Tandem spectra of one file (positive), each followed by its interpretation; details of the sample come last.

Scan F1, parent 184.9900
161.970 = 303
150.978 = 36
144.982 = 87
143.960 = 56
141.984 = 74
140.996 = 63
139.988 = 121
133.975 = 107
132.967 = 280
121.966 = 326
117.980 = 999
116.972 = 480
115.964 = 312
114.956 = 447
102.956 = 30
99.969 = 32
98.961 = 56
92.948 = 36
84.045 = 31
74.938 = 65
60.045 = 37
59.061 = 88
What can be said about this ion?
Reads as inorganic or metal-containing ion. (p = 0.80). tR 425 s.

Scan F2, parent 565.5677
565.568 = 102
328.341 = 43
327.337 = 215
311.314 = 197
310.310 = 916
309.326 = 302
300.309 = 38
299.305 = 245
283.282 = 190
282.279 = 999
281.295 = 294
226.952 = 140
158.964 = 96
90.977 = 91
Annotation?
Likely N-[2-(hexadecanoylamino)ethyl]octadecanamide, CCCCCCCCCCCCCCCCCC(=O)NCCNC(=O)CCCCCCCCCCCCCCC or a close isomer (C36H72N2O2, [M+H]+). Class: Fatty Acyls. (p = 0.73). tR 426 s.
Peak assignments: 281.295 C18H37N2+ | 282.279 C18H36NO+ | 299.305 C18H39N2O+ | 309.326 C20H41N2+ | 310.310 C20H40NO+ | 327.337 C20H43N2O+ | 565.568 C36H73N2O2+ (precursor)
Structure candidates for C36H72N2O2 [M+H]+, most likely first: N-[2-(hexadecanoylamino)ethyl]octadecanamide, CCCCCCCCCCCCCCCCCC(=O)NCCNC(=O)CCCCCCCCCCCCCCC 73% | not listed 27%

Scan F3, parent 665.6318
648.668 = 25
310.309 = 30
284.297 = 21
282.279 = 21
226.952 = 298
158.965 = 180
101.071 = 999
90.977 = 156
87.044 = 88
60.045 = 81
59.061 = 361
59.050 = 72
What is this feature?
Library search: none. Tentative formulas, best first: C45H81N2O+ (48% of fragment height). By mass alone: 101.071 C4H9N2O+, 87.044 C4H7O2+, 60.045 C2H6NO+, 59.061 C2H7N2+, 59.050 C3H7O+. tR 427 s.

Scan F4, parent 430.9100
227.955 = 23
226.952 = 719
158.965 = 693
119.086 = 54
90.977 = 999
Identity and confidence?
Reads as inorganic or metal-containing ion. (p = 0.80). tR 428 s.

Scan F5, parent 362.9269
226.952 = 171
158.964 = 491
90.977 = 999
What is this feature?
Reads as inorganic or metal-containing ion. (p = 0.80). tR 431 s.

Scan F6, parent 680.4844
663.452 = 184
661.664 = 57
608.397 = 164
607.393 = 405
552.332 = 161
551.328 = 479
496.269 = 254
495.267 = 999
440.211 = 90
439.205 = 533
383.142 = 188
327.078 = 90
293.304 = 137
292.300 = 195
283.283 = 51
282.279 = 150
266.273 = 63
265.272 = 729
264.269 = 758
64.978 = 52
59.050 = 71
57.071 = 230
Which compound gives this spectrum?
Best ion formula, uncertain: C42H67NO4P+. (p = 0.63). tR 431 s.
Peak assignments: 57.071 C4H9+ | 59.050 C3H7O+ | 264.269 C18H34N+ | 282.279 C18H36NO+ | 292.300 C20H38N+ | 327.078 C18H16O4P+ | 383.142 C22H24O4P+ | 439.205 C26H32O4P+ | 495.267 C30H40O4P+ | 551.328 C34H48O4P+ | 607.393 C38H56O4P+ | 663.452 C42H64O4P+

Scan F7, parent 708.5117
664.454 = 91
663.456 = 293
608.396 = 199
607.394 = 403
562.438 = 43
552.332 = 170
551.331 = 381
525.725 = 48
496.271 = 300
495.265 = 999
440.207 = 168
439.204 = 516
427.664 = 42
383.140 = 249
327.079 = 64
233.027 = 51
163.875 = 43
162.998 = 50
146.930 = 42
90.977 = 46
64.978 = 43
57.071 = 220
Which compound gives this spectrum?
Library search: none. No formula scored well. Mass differences fit C2H7N to 663.456. By mass alone: 57.071 C4H9+. tR 433 s.

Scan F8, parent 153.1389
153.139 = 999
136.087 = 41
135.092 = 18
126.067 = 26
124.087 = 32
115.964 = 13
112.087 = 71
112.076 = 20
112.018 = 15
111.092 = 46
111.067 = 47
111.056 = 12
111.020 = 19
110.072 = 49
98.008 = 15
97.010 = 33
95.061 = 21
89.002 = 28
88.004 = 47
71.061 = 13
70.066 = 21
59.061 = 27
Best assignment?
Best ion formula, uncertain: C9H17N2+. This scan alone may not settle the call. tR 435 s.

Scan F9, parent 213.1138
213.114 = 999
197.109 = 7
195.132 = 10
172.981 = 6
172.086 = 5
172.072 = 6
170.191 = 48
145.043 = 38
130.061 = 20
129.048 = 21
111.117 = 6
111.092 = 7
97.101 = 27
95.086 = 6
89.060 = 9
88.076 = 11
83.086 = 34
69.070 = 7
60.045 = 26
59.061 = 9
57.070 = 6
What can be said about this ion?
Best ion formula, uncertain: C12H13N4+. This ion alone may not settle the call. tR 436 s.

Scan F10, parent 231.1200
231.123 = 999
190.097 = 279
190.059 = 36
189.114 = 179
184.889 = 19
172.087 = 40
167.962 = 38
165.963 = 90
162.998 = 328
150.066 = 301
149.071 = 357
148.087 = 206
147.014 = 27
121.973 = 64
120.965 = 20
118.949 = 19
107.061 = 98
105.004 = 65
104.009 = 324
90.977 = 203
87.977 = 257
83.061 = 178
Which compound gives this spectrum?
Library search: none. No formula scored well. By mass alone: 107.061 C6H7N2+, 83.061 C4H7N2+. tR 436 s.

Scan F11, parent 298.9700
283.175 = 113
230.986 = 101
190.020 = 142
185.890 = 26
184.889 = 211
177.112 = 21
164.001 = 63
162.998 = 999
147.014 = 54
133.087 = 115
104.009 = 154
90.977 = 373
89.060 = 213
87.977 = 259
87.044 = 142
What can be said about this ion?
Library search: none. No formula scored well. By mass alone: 89.060 C4H9O2+, 87.044 C4H7O2+. tR 437 s.

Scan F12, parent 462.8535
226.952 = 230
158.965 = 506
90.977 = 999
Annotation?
Probably not a sample metabolite as such: salt cluster ion, C4H8O10Cl2Na6K+. (p = 0.87). tR 437 s.

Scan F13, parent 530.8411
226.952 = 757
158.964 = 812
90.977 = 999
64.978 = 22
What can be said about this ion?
Probably not a sample metabolite as such: salt cluster ion, C5H9O12Cl2Na7K+. (p = 0.85). tR 439 s.

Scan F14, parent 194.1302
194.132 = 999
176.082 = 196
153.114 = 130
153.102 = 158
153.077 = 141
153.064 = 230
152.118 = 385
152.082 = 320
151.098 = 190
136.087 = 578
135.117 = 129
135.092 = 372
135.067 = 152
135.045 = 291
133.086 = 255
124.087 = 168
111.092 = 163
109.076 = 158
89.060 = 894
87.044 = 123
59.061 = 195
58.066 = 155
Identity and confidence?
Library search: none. No formula scored well. By mass alone: 152.118 C8H14N3+, 135.117 C10H15+, 135.092 C8H11N2+, 111.092 C6H11N2+, 109.076 C6H9N2+, 59.061 C2H7N2+, 58.066 C3H8N+. tR 440 s.

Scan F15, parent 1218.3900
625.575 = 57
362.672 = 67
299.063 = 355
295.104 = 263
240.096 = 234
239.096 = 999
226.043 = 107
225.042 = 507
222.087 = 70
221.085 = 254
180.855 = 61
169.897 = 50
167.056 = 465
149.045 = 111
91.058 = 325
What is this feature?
Reads as siloxane background ion. (p = 0.95). tR 441 s.

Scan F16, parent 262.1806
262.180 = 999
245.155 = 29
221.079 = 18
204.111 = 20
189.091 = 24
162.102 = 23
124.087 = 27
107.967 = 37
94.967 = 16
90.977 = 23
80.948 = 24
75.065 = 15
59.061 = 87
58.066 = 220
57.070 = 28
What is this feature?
Ion formula C16H24NO2+; adduct and structure open. This scan alone may not settle the call. (p = 0.94). tR 443 s.
Peak assignments: 57.070 C4H9+ | 58.066 C3H8N+ | 189.091 C12H13O2+ | 245.155 C16H21O2+ | 262.180 C16H24NO2+ (precursor)

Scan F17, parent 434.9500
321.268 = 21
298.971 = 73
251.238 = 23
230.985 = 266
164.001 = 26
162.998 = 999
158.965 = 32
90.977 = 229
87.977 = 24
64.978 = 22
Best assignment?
Reads as inorganic or metal-containing ion. (p = 0.80). tR 444 s.

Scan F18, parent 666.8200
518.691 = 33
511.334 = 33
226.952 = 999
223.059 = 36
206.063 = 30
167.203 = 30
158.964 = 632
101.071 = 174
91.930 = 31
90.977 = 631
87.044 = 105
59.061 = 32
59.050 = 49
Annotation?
Reads as inorganic or metal-containing ion. (p = 0.80). tR 444 s.

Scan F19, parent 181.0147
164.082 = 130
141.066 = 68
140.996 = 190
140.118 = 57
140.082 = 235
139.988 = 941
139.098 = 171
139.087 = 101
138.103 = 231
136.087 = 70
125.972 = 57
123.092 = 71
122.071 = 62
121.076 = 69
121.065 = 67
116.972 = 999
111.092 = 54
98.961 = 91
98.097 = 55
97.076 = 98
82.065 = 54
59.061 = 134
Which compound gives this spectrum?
Probably not a sample metabolite as such: nickel adduct ion, NiC6H9N3+. (p = 0.54). tR 446 s.

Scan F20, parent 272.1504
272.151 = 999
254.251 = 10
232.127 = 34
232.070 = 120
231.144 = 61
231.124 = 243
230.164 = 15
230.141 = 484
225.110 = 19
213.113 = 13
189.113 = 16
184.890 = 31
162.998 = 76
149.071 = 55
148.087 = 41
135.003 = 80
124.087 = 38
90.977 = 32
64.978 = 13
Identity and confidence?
Best ion formula, uncertain: C14H18N5O+. This ion alone may not settle the call. (p = 0.86). tR 447 s.
Peak assignments: 124.087 C6H10N3+ | 148.087 C8H10N3+ | 149.071 C8H9N2O+ | 230.141 C12H16N5+ | 231.124 C12H15N4O+ | 272.151 C14H18N5O+ (precursor)

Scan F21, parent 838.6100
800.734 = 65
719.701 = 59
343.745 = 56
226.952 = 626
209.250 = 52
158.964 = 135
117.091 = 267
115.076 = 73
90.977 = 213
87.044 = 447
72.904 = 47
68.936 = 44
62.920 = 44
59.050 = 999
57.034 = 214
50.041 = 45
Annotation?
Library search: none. No formula scored well. By mass alone: 87.044 C4H7O2+, 59.050 C3H7O+, 57.034 C3H5O+. tR 448 s.

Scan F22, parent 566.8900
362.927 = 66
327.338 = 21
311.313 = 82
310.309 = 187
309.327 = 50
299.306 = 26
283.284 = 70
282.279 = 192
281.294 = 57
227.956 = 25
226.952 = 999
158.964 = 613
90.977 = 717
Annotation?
Probably not a sample metabolite as such: salt cluster ion, C8O8F12Na5+. (p = 0.82). tR 449 s.

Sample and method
MS platform: Q Exactive
Study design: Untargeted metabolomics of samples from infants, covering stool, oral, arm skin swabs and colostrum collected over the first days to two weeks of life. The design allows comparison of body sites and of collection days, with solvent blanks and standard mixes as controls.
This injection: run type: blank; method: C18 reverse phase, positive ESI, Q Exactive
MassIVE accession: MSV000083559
